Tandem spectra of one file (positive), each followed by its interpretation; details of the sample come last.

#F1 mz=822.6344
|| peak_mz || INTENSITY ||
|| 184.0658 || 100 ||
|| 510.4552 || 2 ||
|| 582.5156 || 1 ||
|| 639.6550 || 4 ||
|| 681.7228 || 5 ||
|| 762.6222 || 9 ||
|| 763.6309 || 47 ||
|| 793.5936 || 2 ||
Ion formula probably C48H89NO7P+. This scan alone may not settle the call. tR 1345 s.

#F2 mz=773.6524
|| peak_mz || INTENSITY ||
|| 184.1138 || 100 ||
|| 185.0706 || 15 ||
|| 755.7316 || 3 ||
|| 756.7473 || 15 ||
Ion formula probably C44H90N2O6P+. This scan alone may not settle the call. tR 1370 s.

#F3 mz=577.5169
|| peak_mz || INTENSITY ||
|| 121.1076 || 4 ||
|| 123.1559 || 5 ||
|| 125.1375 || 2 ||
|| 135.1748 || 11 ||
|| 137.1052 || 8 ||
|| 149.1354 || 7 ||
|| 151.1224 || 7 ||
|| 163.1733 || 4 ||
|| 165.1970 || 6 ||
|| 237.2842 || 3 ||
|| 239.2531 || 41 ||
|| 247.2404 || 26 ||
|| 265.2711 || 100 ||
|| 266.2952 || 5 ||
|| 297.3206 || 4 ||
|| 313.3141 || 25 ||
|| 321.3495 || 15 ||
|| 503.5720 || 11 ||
Ion formula probably C37H69O4+. Some main peaks are unassigned, so the spectrum may be mixed. tR 1397 s.

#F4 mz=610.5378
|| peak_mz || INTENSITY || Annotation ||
|| 262.2332 || 7 ||  ||
|| 299.1900 || 11 ||  ||
|| 311.2729 || 6 || C23H35+ ||
|| 312.2175 || 20 || C17H30NO4+ ||
|| 313.2309 || 37 ||  ||
|| 321.1774 || 22 ||  ||
|| 337.2574 || 9 ||  ||
|| 339.2147 || 6 ||  ||
|| 346.2653 || 20 ||  ||
|| 368.2549 || 100 || C21H36O5+• ||
|| 369.3713 || 10 || C24H49O2+ ||
|| 575.4755 || 27 ||  ||
|| 592.5516 || 7 ||  ||
|| 593.6390 || 9 ||  ||
Ion formula probably C37H72NO5+. This scan alone may not settle the call. tR 1364 s.

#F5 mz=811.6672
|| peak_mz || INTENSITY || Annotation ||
|| 184.0178 || 100 ||  ||
|| 184.9158 || 2 ||  ||
|| 627.5194 || 4 ||  ||
|| 628.6186 || 3 ||  ||
|| 687.6257 || 2 ||  ||
|| 750.7599 || 3 ||  ||
|| 751.5964 || 37 ||  ||
|| 752.5762 || 23 ||  ||
|| 793.6328 || 19 || C47H88NO6P+• ||
Ion formula probably C47H92N2O6P+. This scan alone may not settle the call. tR 1362 s.

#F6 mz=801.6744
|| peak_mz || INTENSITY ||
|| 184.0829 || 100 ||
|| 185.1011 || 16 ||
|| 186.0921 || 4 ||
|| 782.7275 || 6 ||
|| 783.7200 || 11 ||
Ion formula probably C46H92N2O6P+. What was isolated is the M+2 isotope of that ion. tR 1382 s.

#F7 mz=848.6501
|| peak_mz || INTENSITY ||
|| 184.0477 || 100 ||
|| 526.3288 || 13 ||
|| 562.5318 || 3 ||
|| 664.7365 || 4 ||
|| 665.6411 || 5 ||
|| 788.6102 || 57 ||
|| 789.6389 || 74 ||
Ion formula probably C50H91NO7P+. This scan alone may not settle the call. tR 1368 s.

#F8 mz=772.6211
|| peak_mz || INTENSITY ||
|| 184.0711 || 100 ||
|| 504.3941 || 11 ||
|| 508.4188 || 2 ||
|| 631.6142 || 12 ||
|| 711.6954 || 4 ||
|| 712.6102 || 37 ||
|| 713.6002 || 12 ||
Ion formula probably C44H87NO7P+. tR 1375 s.

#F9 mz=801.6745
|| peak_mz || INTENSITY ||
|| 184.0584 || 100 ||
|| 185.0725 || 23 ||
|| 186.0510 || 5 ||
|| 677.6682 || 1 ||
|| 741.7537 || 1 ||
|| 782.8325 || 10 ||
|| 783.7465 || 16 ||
Ion formula probably C46H92N2O6P+. What was isolated is the M+2 isotope of that ion. tR 1360 s.

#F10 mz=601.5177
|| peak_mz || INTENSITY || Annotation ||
|| 93.0696 || 7 || C7H9+ ||
|| 95.0853 || 35 || C7H11+ ||
|| 97.1009 || 10 || C7H13+ ||
|| 107.0854 || 8 || C8H11+ ||
|| 109.1010 || 24 || C8H13+ ||
|| 121.1011 || 18 || C9H13+ ||
|| 123.1168 || 14 || C9H15+ ||
|| 133.1012 || 6 || C10H13+ ||
|| 135.1169 || 17 || C10H15+ ||
|| 137.1325 || 9 || C10H17+ ||
|| 149.1326 || 10 || C11H17+ ||
|| 163.1482 || 7 || C12H19+ ||
|| 245.2263 || 5 || C18H29+ ||
|| 263.2369 || 16 || C18H31O+ ||
|| 265.2527 || 9 || C18H33O+ ||
|| 527.4818 || 10 || C36H63O2+ (C3H6O2 lost) ||
|| 545.4927 || 16 || C36H65O3+ (C3H4O lost) ||
|| 601.5188 || 100 || C39H69O4+ precursor ||
Ion formula probably C39H69O4+. tR 1349 s.

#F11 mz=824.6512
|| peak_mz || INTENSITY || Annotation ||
|| 184.0153 || 100 || C7H7NO3P+ ||
|| 185.0486 || 10 ||  ||
|| 198.0365 || 1 ||  ||
|| 538.4550 || 1 ||  ||
|| 539.4878 || 1 ||  ||
|| 765.6736 || 5 ||  ||
|| 766.6888 || 6 ||  ||
|| 807.7520 || 2 ||  ||
A weak lead: PC O-40:4, C48H90NO7P, [M+H]+. tR 1382 s.

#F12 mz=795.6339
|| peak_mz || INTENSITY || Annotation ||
|| 146.9819 || 14 || C2H5NaO4P+ ||
|| 184.0734 || 1 ||  ||
|| 572.5772 || 3 ||  ||
|| 590.5883 || 3 ||  ||
|| 612.5687 || 100 ||  ||
|| 613.5759 || 3 ||  ||
|| 736.5623 || 36 || C41H80NNaO6P+ (C3H9N lost) ||
|| 737.5652 || 1 ||  ||
|| 795.6362 || 2 || C44H89N2NaO6P+ precursor ||
Ion C44H89N2NaO6P+, likely [M+Na]+ of C44H89N2O6P; structure open. Likely class: Sphingolipids. tR 1364 s.

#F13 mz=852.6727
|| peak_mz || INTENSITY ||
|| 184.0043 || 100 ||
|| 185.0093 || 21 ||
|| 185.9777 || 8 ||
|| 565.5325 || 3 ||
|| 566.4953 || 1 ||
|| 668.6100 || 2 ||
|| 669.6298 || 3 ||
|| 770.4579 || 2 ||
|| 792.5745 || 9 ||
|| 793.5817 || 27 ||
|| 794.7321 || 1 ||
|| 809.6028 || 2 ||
Ion formula probably C50H93NO7P+. What was isolated is the M+2 isotope of that ion. tR 1379 s.

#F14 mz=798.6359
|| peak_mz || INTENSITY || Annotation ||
|| 183.9913 || 100 || C7H5O4P+• ||
|| 184.9719 || 2 ||  ||
|| 510.4611 || 1 ||  ||
|| 615.4849 || 2 ||  ||
|| 657.6264 || 7 ||  ||
|| 737.5308 || 2 ||  ||
|| 738.5343 || 11 ||  ||
|| 739.5162 || 12 ||  ||
|| 755.3181 || 2 ||  ||
Ion formula probably C46H89NO7P+. This scan alone may not settle the call. tR 1351 s.

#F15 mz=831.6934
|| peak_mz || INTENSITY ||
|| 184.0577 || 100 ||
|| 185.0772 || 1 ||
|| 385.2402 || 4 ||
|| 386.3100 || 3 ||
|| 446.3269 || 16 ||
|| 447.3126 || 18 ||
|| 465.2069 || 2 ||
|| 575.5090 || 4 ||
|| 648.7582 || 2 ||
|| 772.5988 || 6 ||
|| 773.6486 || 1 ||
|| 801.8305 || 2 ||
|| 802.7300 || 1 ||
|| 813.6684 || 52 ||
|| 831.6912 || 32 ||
Ion formula probably C47H96N2O7P+. This scan alone may not settle the call. tR 1364 s.

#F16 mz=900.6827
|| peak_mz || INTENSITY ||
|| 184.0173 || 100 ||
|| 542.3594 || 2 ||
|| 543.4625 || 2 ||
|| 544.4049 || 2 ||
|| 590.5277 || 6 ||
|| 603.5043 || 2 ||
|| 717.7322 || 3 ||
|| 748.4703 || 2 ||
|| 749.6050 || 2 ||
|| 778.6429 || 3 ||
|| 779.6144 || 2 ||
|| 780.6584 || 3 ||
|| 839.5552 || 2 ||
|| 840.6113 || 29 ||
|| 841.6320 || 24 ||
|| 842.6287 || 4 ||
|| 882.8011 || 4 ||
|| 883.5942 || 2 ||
Ion formula probably C54H95NO7P+. This scan alone may not settle the call. tR 1373 s.

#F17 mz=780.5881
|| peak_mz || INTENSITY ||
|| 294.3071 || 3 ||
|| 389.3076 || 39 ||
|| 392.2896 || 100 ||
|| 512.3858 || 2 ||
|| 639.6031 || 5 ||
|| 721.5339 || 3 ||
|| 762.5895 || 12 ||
Ion formula probably C45H83NO7P+. This scan alone may not settle the call. tR 1369 s.

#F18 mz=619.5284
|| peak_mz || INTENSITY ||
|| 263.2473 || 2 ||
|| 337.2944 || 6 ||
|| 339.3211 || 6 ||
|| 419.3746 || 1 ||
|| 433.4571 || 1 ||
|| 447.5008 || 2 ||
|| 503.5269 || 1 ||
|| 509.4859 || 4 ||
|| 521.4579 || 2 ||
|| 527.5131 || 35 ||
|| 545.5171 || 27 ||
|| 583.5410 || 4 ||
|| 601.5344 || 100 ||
Reads as inorganic or metal-containing ion. tR 1351 s.

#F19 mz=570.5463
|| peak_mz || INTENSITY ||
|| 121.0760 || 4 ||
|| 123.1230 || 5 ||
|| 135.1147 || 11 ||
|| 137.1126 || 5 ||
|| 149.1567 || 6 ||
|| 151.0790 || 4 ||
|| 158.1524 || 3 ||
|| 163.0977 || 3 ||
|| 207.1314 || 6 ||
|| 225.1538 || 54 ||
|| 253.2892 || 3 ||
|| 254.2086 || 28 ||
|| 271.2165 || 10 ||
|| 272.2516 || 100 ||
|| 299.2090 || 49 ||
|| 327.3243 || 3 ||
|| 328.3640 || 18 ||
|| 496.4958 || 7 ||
Ion formula probably C35H72NO4+. This scan alone may not settle the call. tR 1361 s.

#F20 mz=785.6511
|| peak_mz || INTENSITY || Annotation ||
|| 184.0292 || 100 || C8H9O3P+• ||
|| 184.8734 || 1 ||  ||
|| 661.5672 || 2 ||  ||
|| 724.7047 || 3 ||  ||
|| 725.6096 || 30 ||  ||
|| 726.5747 || 12 ||  ||
|| 767.6516 || 16 ||  ||
Ion C45H90N2O6P+, likely [M+H]+ of C45H89N2O6P; structure open. This scan alone may not settle the call. tR 1357 s.

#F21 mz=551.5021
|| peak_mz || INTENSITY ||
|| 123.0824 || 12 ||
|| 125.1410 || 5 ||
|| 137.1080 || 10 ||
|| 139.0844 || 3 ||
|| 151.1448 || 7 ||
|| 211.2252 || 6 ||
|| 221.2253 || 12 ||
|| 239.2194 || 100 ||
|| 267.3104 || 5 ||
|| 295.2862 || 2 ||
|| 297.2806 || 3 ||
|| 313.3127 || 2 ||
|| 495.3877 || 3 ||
The ion is C35H67O4+. This scan alone may not settle the call. tR 1391 s.

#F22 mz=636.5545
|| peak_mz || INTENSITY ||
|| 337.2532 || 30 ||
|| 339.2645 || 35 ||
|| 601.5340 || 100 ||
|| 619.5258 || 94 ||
Ion formula probably C39H74NO5+. Some main peaks are unassigned, so the spectrum may be mixed. tR 1347 s.

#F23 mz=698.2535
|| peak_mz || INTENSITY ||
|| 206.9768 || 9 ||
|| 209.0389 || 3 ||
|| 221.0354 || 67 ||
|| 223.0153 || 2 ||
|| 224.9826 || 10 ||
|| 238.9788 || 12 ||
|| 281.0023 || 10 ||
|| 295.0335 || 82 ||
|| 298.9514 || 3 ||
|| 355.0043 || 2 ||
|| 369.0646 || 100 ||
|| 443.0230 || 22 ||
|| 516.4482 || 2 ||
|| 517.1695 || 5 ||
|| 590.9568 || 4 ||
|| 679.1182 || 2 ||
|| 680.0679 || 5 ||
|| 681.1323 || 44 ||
Reads as siloxane background ion. This scan alone may not settle the call. tR 1389 s.

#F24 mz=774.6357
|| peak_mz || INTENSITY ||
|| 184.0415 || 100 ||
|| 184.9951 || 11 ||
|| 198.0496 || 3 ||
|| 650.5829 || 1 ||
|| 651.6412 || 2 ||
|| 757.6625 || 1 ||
Ion formula probably C44H89NO7P+. This scan alone may not settle the call. Some main peaks are unassigned, so the spectrum may be mixed. tR 1380 s.

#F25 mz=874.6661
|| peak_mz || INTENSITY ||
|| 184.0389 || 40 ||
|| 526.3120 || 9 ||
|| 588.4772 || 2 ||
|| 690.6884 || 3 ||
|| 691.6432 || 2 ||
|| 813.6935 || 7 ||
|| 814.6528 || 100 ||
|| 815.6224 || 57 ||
Ion formula probably C52H93NO7P+. This scan alone may not settle the call. tR 1377 s.

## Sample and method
Acquired on: LTQ Velos ETD
Sample: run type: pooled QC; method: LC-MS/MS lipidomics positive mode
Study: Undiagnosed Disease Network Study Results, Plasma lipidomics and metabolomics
